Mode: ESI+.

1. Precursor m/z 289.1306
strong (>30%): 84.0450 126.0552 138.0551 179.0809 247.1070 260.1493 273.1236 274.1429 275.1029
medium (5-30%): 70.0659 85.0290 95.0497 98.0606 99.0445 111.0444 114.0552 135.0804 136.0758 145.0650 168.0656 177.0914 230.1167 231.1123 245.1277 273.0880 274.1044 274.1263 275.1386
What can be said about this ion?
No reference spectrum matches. Formula: undetermined. By mass alone: 114.0552 C5H8NO2+, 111.0444 C6H7O2+, 99.0445 C5H7O2+, 98.0606 C5H8NO+, 95.0497 C6H7O+, 85.0290 C4H5O2+, 84.0450 C4H6NO+, 70.0659 C4H8N+. tR 139 s.

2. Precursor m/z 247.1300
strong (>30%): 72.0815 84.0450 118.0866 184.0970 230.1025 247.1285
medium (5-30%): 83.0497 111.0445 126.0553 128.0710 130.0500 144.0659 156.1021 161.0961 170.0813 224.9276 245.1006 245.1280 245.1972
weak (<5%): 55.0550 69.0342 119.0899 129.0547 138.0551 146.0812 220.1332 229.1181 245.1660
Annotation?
[M+H]+ of C10H18N2O5; best candidate, uncertain: gamma-glutamylvaline, CC(C)C(NC(=O)CCC(N)C(=O)O)C(=O)O. tR 127 s.
Assigned peaks: 247.1285 = C10H19N2O5+ precursor; 230.1025 = C10H16NO5+ (loss of NH3); 184.0970 = C9H14NO3+ (loss of CH5NO2); 170.0813 = C8H12NO3+ (loss of C2H7NO2); 156.1021 = C8H14NO2+ (loss of C2H5NO3); 144.0659 = C6H10NO3+; 130.0500 = C5H8NO3+; 128.0710 = C6H10NO2+; 126.0553 = C6H8NO2+; 118.0866 = C5H12NO2+; 111.0445 = C6H7O2+; 84.0450 = C4H6NO+; 83.0497 = C5H7O+; 72.0815 = C4H10N+; 69.0342 = C4H5O+; 55.0550 = C4H7+
Candidates for C10H18N2O5 [M+H]+, with the chance of each: gamma-glutamylvaline, CC(C)C(NC(=O)CCC(N)C(=O)O)C(=O)O, p=68%; 2-amino-5-[[(1S)-1-carboxybutyl]amino]-5-oxopentanoic acid, CCCC(NC(=O)CCC(N)C(=O)O)C(=O)O, p=4%; not listed, p=28%

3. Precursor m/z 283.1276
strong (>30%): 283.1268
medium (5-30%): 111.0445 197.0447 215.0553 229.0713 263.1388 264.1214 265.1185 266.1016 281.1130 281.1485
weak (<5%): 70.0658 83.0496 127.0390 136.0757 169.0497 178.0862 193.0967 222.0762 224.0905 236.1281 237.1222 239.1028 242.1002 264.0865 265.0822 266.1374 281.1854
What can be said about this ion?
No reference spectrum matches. Formula: undetermined. Neutral losses: NH3 to 266.1016, CH2O2 to 237.1222. By mass alone: 111.0445 C6H7O2+, 83.0496 C5H7O+, 70.0658 C4H8N+. tR 134 s.

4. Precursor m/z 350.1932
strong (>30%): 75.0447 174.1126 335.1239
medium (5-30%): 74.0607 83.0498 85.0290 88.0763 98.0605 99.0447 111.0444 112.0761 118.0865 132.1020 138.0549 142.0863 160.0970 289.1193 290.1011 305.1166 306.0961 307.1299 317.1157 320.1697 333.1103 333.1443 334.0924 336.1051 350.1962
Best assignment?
Tentative composition C14H28N3O7+. tR 134 s.
Assigned peaks: 350.1962 = C14H28N3O7+ precursor; 174.1126 = C8H16NO3+; 160.0970 = C7H14NO3+; 142.0863 = C7H12NO2+; 138.0549 = C7H8NO2+; 132.1020 = C6H14NO2+; 118.0865 = C5H12NO2+; 112.0761 = C6H10NO+; 111.0444 = C6H7O2+; 99.0447 = C5H7O2+; 98.0605 = C5H8NO+; 88.0763 = C4H10NO+; 85.0290 = C4H5O2+; 83.0498 = C5H7O+; 75.0447 = C3H7O2+; 74.0607 = C3H8NO+

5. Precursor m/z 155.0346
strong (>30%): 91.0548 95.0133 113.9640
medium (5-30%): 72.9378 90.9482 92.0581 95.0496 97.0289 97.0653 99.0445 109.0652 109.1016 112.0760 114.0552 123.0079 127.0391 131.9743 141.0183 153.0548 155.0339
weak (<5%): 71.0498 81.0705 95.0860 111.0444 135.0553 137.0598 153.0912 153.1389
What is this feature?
Composition C7H7O4+; not identified further. tR 146 s.

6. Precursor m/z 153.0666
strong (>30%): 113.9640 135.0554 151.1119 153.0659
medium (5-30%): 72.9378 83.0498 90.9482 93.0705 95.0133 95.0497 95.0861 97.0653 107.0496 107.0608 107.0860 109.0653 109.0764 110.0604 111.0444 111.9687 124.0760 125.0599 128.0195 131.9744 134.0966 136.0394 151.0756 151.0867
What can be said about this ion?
C7H9N2O2+; most likely C7H8N2O2 as [M+H]+. No structure assigned. tR 137 s.

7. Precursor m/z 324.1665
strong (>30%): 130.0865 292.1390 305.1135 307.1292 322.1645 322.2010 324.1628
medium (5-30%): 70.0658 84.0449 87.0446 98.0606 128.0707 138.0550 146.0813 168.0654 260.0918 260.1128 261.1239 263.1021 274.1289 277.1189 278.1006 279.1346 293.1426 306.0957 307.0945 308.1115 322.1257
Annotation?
Tentative composition C13H26NO8+. tR 136 s.

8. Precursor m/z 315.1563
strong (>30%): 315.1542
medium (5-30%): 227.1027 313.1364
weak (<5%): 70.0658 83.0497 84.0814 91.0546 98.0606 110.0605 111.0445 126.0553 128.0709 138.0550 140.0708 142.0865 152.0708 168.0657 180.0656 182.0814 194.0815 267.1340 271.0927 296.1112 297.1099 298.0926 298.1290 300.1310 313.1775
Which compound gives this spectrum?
Composition C14H23N2O6+; not identified further. tR 128 s.
Assigned peaks: 315.1542 = C14H23N2O6+ precursor; 300.1310 = C13H20N2O6+•; 298.1290 = C14H20NO6+ (loss of NH3); 271.0927 = C11H15N2O6+ (loss of C3H8); 267.1340 = C13H19N2O4+ (loss of CH4O2); 227.1027 = C10H15N2O4+ (loss of C4H8O2); 194.0815 = C10H12NO3+; 182.0814 = C9H12NO3+; 180.0656 = C9H10NO3+; 168.0657 = C8H10NO3+; 152.0708 = C8H10NO2+; 142.0865 = C7H12NO2+; 140.0708 = C7H10NO2+; 138.0550 = C7H8NO2+; 128.0709 = C6H10NO2+; 126.0553 = C6H8NO2+; 111.0445 = C6H7O2+; 110.0605 = C6H8NO+; 98.0606 = C5H8NO+; 91.0546 = C7H7+; 84.0814 = C5H10N+; 83.0497 = C5H7O+; 70.0658 = C4H8N+

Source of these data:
Listed for the study as a whole: Synechococcus, environmental samples
Mass spectrometer: Q Exactive HF-X
Preparation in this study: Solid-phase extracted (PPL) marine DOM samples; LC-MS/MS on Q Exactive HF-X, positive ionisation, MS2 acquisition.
Method: positive mode, MS2, Q Exactive HF-X
Dataset: DOM Interlab-LCMS 2021 - lab 18
Repository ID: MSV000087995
